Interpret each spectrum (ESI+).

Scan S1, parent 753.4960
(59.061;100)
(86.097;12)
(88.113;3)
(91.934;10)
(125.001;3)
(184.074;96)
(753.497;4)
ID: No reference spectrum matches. Formula: undetermined. Fragments with one fitting formula: 86.097 C5H12N+, 59.061 C2H7N2+. Retention time: 593 s.

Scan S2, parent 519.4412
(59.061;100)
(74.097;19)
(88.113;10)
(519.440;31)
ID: The ion is C31H60NaO4+. This ion alone may not settle the call. Much of the strong signal is not assigned to this ion. Retention time: 594 s.

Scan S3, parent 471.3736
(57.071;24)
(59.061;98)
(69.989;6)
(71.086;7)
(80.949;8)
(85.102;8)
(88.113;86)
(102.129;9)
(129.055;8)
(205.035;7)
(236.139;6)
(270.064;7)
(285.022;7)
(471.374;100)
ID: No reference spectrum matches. Formula: undetermined. Fragments with one fitting formula: 102.129 C6H16N+, 88.113 C5H14N+, 85.102 C6H13+, 71.086 C5H11+, 59.061 C2H7N2+, 57.071 C4H9+. Retention time: 595 s.

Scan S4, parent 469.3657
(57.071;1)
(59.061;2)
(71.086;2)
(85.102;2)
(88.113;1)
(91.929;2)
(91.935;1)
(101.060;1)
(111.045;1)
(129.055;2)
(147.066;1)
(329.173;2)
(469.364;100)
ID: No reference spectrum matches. Ranked ion formulas (unconfirmed): C26H49N2O5+, score 0.09. Fragments with one fitting formula: 88.113 C5H14N+, 85.102 C6H13+, 71.086 C5H11+, 59.061 C2H7N2+, 57.071 C4H9+. Retention time: 596 s.

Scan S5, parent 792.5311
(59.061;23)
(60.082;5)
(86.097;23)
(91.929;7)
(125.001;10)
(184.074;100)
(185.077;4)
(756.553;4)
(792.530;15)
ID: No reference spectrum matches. Formula: undetermined. Fragments with one fitting formula: 86.097 C5H12N+, 60.082 C3H10N+, 59.061 C2H7N2+. Retention time: 596 s.

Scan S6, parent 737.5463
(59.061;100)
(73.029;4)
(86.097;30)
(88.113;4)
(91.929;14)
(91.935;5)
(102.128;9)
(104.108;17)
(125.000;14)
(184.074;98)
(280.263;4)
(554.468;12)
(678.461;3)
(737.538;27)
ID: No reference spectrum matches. Formula: undetermined. Fragments with one fitting formula: 104.108 C5H14NO+, 102.128 C6H16N+, 86.097 C5H12N+, 59.061 C2H7N2+. Retention time: 596 s.

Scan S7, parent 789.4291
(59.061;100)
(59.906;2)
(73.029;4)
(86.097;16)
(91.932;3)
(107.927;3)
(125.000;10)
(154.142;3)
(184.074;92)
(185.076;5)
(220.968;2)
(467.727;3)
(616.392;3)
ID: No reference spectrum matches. Formula: undetermined. Fragments with one fitting formula: 86.097 C5H12N+, 59.061 C2H7N2+. Retention time: 597 s.

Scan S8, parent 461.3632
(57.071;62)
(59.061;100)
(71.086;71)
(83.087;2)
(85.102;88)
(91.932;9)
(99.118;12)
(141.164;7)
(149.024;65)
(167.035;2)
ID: The ion is C29H49O4+. Confidence 1.00. Retention time: 598 s.
Annotated peaks: 149.024 = C8H5O3+ | 141.164 = C10H21+ | 99.118 = C7H15+ | 85.102 = C6H13+ | 71.086 = C5H11+ | 57.071 = C4H9+

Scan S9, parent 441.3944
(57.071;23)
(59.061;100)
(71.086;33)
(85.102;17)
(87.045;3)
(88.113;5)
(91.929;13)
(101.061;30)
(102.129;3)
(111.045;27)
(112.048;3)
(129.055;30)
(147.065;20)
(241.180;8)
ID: Likely formula C27H52O4 ([M+H]+, ion C27H53O4+). Confidence 0.90. Retention time: 598 s.
Possible structures for C27H52O4 [M+H]+ (probability): CCCCCCCCCCCCCOC(=O)CCCCC(=O)OCCCCCCCC (in silico), p=14% | other, p=86%
Annotated peaks: 241.180 = C14H25O3+ | 147.065 = C6H11O4+ | 129.055 = C6H9O3+ | 111.045 = C6H7O2+ | 101.061 = C5H9O2+ | 85.102 = C6H13+ | 71.086 = C5H11+ | 57.071 = C4H9+

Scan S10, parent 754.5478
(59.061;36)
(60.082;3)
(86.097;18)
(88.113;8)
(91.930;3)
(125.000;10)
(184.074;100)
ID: Tentatively the lipid PC 34:4 (C42H76NO8P, [M+H]+). Confidence 0.67. Retention time: 598 s.
Annotated peaks: 125.000 = C2H6O4P+ | 88.113 = C5H14N+ | 86.097 = C5H12N+

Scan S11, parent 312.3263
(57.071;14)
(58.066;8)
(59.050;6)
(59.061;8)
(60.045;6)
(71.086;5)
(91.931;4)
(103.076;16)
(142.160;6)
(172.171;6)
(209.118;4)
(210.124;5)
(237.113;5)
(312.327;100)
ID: Tentative composition C20H42NO+. This scan alone may not settle the call. Confidence 0.83. Retention time: 598 s.
Possible structures for C20H41NO [M+H]+ (probability): N-decyldecanamide, CCCCCCCCCCNC(=O)CCCCCCCCC, p=9% | Icosanamide, CCCCCCCCCCCCCCCCCCCC(N)=O, p=7% | other, p=84%
Annotated peaks: 312.327 = C20H42NO+ (precursor) | 172.171 = C10H22NO+ | 142.160 = C9H20N+ | 71.086 = C5H11+ | 60.045 = C2H6NO+ | 59.050 = C3H7O+ | 58.066 = C3H8N+ | 57.071 = C4H9+

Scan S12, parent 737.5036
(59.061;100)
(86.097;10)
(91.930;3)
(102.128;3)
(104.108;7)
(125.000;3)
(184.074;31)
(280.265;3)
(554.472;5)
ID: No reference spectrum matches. Formula: undetermined. Fragments with one fitting formula: 104.108 C5H14NO+, 86.097 C5H12N+, 59.061 C2H7N2+. Retention time: 599 s.

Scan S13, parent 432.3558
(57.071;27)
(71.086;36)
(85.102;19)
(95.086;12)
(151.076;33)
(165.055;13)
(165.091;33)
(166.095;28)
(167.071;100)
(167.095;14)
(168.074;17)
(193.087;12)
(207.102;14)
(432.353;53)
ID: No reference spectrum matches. Formula: undetermined. Fragments with one fitting formula: 95.086 C7H11+, 85.102 C6H13+, 71.086 C5H11+, 57.071 C4H9+. Retention time: 602 s.

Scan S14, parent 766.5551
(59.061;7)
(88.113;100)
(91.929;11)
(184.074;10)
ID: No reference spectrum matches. Formula: undetermined. Fragments with one fitting formula: 88.113 C5H14N+, 59.061 C2H7N2+. Retention time: 602 s.

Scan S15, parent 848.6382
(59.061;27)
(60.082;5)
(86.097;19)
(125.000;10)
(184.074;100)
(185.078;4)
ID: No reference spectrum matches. Formula: undetermined. Fragments with one fitting formula: 86.097 C5H12N+, 60.082 C3H10N+, 59.061 C2H7N2+. Retention time: 603 s.

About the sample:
Mass spectrometer: Q-Exactive
Preparation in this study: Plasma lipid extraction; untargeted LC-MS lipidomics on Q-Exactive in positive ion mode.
Sample metadata: run type: pooled QC
Study: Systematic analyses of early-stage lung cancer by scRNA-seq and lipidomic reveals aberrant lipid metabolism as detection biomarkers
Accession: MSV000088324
